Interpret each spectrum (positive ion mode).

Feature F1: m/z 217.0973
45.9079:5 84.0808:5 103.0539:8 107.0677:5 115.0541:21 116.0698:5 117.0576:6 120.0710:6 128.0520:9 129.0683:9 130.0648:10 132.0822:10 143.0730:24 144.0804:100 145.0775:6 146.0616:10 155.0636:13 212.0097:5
Ion formula probably C12H13N2O2+. (p = 0.71). It comes off at 172 s.
Annotated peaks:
144.0804 = C10H10N+ loss of C2H3NO2
143.0730 = C10H9N+•
130.0648 = C9H8N+ loss of C3H5NO2
115.0541 = C9H7+
103.0539 = C8H7+

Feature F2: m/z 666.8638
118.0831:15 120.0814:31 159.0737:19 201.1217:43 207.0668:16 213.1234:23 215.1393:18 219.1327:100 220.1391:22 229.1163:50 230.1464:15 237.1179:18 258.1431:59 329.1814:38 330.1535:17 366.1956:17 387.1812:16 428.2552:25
Fragments with one fitting formula: 120.0814 C8H10N+. It comes off at 226 s.

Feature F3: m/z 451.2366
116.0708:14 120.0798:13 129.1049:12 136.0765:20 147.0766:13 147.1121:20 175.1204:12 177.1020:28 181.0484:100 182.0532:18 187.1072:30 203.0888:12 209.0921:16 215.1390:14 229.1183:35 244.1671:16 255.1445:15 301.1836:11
Fragments with one fitting formula: 147.1121 C6H15N2O2+, 147.0766 C5H11N2O3+, 116.0708 C5H10NO2+. It comes off at 183 s.

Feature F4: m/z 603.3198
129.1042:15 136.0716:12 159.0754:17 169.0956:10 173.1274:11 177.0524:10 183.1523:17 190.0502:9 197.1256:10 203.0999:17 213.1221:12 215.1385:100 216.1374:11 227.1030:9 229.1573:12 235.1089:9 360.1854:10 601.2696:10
Fragments with one fitting formula: 159.0754 C6H11N2O3+. It comes off at 213 s.

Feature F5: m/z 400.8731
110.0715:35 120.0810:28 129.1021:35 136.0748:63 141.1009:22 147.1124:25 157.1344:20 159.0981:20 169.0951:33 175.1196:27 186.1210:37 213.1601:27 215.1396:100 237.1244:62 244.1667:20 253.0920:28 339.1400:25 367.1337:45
Fragments with one fitting formula: 147.1124 C6H15N2O2+, 129.1021 C6H13N2O+, 120.0810 C8H10N+. It comes off at 200 s.

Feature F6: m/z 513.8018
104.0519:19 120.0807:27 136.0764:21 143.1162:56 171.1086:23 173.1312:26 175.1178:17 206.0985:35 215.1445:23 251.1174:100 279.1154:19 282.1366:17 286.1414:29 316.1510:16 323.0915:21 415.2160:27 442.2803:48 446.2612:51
Fragments with one fitting formula: 120.0807 C8H10N+. It comes off at 225 s.

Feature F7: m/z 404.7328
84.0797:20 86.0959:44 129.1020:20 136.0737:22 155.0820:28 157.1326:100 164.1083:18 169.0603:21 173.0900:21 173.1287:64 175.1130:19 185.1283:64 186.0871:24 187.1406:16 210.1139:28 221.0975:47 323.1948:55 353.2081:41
Fragments with one fitting formula: 169.0603 C7H9N2O3+, 86.0959 C5H12N+. It comes off at 189 s.

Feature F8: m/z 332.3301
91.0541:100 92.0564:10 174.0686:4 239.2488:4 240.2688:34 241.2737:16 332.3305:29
[M]+ of C23H42N; a weak lead is Benzyl-dimethyl-tetradecylammonium, CCCCCCCCCCCCCC[N+](C)(C)Cc1ccccc1 or something close to it. Likely class: Benzene and substituted derivatives. (p = 0.51). It comes off at 620 s.
Chance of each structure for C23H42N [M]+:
Benzyl-dimethyl-tetradecylammonium, CCCCCCCCCCCCCC[N+](C)(C)Cc1ccccc1 51%
something else 49%
Annotated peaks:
332.3305 = precursor
240.2688 = C16H34N+ loss of C7H8
91.0541 = C7H7+

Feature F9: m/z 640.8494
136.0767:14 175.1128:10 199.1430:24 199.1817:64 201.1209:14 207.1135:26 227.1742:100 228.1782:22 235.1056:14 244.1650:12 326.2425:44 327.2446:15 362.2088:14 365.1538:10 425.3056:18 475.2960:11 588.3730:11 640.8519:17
No annotation. It comes off at 267 s.

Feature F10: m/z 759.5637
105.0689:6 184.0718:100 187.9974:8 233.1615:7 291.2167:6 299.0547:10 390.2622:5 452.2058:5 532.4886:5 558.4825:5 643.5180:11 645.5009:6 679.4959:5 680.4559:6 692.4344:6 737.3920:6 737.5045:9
Ion formula probably C41H80N2O8P+. It comes off at 655 s.

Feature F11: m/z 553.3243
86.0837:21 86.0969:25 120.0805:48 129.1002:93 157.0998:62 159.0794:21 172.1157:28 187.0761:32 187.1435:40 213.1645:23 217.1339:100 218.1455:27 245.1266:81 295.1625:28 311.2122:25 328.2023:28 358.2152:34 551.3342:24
Fragments with one fitting formula: 120.0805 C8H10N+, 86.0969 C5H12N+. It comes off at 271 s.

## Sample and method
Source: Mus musculus
Acquired on: maXis
Background: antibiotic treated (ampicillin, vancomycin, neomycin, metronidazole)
Treatment: gavage of Glycocholic acid
Extract: methanol-water (7:3)
Health: healthy
Method: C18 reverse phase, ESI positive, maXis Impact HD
Material: colon
Data set: Antibiotic Mice All Tissue
